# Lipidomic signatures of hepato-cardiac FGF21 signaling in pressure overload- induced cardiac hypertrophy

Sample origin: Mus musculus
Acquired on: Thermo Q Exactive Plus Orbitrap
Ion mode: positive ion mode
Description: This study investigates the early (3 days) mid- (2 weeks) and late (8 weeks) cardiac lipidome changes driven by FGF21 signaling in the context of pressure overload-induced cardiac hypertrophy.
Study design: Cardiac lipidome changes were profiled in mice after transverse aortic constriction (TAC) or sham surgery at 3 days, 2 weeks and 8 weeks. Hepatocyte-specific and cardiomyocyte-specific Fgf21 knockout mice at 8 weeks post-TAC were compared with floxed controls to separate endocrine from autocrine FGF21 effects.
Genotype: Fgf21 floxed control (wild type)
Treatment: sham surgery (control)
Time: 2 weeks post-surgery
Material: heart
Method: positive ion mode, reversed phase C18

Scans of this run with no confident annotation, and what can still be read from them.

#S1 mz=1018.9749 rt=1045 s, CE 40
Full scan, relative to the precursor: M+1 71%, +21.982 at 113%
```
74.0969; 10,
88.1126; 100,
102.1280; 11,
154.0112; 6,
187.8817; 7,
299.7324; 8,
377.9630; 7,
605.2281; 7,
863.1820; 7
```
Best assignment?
Small ions: 102.1280 C6H16N+, 88.1126 C5H14N+, 74.0969 C4H12N+. Formula: undetermined. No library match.

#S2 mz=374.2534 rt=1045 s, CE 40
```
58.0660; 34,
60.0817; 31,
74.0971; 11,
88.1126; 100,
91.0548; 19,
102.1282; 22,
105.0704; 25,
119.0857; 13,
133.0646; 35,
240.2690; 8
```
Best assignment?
Main product ions: 133.0646 C9H9O+, 105.0704 C8H9+, 102.1282 C6H16N+, 88.1126 C5H14N+, 60.0817 C3H10N+, 58.0660 C3H8N+. Tentative composition C19H36NO6+. The spectrum may be mixed.

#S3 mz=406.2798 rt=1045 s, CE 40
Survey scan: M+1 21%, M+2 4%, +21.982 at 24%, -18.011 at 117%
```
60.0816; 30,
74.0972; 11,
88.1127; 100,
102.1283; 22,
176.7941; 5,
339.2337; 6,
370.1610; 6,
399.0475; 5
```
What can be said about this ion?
Small ions: 102.1283 C6H16N+, 88.1127 C5H14N+, 74.0972 C4H12N+, 60.0816 C3H10N+. Tentative formulas, best first: C20H40NO7+ (score 0.73, explains 71%). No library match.

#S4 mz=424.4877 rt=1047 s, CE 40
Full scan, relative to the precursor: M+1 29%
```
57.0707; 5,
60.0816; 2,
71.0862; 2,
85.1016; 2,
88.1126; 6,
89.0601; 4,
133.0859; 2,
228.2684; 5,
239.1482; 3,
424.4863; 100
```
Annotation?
Tentative composition C29H62N+. This spectrum alone may not be enough to confirm it.
Possible structures (probability): 0.08 N-methyl-N-tetradecyltetradecan-1-amine, CCCCCCCCCCCCCCN(C)CCCCCCCCCCCCCC as [M+H]+; 0.03 butyl-didodecyl-methylazanium, CCCCCCCCCCCC[N+](C)(CCCC)CCCCCCCCCCCC as [M]+; 0.89 not listed

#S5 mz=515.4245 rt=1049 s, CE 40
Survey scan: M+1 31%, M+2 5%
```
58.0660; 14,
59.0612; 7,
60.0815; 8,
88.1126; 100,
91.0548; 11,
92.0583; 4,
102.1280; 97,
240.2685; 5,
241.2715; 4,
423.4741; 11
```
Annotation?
Small ions: 102.1280 C6H16N+, 91.0548 C7H7+, 88.1126 C5H14N+, 60.0815 C3H10N+, 59.0612 C2H7N2+, 58.0660 C3H8N+. Tentative formulas, best first: C29H59N2O3S+ (score 0.23, explains 77%). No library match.

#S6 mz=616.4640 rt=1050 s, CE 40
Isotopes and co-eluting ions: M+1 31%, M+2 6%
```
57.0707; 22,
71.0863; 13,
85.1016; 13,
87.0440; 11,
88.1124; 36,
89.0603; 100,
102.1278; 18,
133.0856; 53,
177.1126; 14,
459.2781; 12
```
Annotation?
Fragment formulas: 133.0856 C6H13O3+, 89.0603 C4H9O2+, 57.0707 C4H9+. Tentative composition C30H66NO11+.

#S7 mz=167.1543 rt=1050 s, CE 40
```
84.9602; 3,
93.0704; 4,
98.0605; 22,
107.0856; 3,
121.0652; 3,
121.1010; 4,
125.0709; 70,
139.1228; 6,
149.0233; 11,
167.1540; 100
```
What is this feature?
Peaks explained: 139.1228 C8H15N2+, 121.1010 C9H13+, 107.0856 C8H11+, 93.0704 C7H9+. Tentative composition C10H19N2+. The spectrum may be mixed.

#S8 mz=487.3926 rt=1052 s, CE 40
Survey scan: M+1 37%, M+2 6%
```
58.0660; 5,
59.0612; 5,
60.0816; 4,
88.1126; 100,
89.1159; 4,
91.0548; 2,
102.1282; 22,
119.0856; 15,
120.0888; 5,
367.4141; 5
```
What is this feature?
Small ions: 119.0856 C9H11+, 102.1282 C6H16N+, 88.1126 C5H14N+, 59.0612 C2H7N2+. Tentative formulas, best first: C27H55N2O3S+ (score 0.30, explains 88%). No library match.

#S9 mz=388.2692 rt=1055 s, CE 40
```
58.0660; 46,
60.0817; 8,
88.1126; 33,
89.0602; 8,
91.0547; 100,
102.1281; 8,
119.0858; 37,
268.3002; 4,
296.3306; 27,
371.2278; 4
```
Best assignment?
Tentative formulas, best first: C20H38NO6+ (score 0.77, explains 79%); C21H42NOS2+ (score 0.21, explains 80%). Assuming C20H38NO6+: main product ions: 119.0858 C9H11+, 91.0547 C7H7+, 89.0602 C4H9O2+. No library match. The spectrum may be mixed.

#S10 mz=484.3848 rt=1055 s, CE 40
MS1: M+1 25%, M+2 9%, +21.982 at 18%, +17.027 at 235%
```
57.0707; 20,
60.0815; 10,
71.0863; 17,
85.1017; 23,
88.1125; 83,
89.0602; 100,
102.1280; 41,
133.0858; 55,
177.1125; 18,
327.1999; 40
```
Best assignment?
Main product ions: 177.1125 C8H17O4+, 133.0858 C6H13O3+, 89.0602 C4H9O2+, 85.1017 C6H13+, 71.0863 C5H11+, 57.0707 C4H9+. Tentative composition C24H54NO8+.

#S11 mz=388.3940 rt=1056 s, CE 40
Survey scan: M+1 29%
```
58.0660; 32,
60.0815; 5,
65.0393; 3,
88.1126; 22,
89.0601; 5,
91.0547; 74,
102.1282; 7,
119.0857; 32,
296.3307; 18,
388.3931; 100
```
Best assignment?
Fragment formulas: 119.0857 C9H11+, 91.0547 C7H7+, 58.0660 C3H8N+. Likely N-Benzyldimethylstearyl ammonium, CCCCCCCCCCCCCCCCCC[N+](C)(C)Cc1ccccc1 or a close isomer (C27H50N, [M]+). Class: Benzene and substituted derivatives.
Possible structures for C27H50N [M]+ (probability): 0.80 N-Benzyldimethylstearyl ammonium, CCCCCCCCCCCCCCCCCC[N+](C)(C)Cc1ccccc1; 0.12 hexadecyl-dimethyl-(1-phenylpropan-2-yl)azanium, CCCCCCCCCCCCCCCC[N+](C)(C)C(C)Cc1ccccc1; 0.08 not listed

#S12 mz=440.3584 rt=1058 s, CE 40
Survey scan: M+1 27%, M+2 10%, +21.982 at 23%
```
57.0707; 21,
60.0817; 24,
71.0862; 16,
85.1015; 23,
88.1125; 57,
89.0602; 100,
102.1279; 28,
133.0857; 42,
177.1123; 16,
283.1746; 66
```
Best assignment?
Assigned ions: 283.1746 C12H27O7+, 133.0857 C6H13O3+, 89.0602 C4H9O2+, 85.1015 C6H13+. Tentative composition C22H50NO7+. Class: Organooxygen compounds.

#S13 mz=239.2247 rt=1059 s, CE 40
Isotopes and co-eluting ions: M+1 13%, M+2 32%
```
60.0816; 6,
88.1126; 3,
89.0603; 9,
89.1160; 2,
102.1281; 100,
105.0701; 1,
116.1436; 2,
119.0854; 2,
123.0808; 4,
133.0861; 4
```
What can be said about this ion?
Small ions: 102.1281 C6H16N+, 60.0816 C3H10N+. Formula: undetermined. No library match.

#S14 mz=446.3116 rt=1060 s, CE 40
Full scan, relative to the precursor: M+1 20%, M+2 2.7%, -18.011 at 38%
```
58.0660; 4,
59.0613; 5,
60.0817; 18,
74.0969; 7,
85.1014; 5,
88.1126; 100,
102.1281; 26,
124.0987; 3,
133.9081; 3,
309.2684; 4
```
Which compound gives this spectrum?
Small ions: 102.1281 C6H16N+, 88.1126 C5H14N+, 74.0969 C4H12N+, 60.0817 C3H10N+. Formula: undetermined. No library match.

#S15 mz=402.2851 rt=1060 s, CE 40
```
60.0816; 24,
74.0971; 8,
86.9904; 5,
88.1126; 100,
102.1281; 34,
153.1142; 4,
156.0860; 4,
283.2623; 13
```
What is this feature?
Tentative composition C21H40NO6+. The spectrum may be mixed.
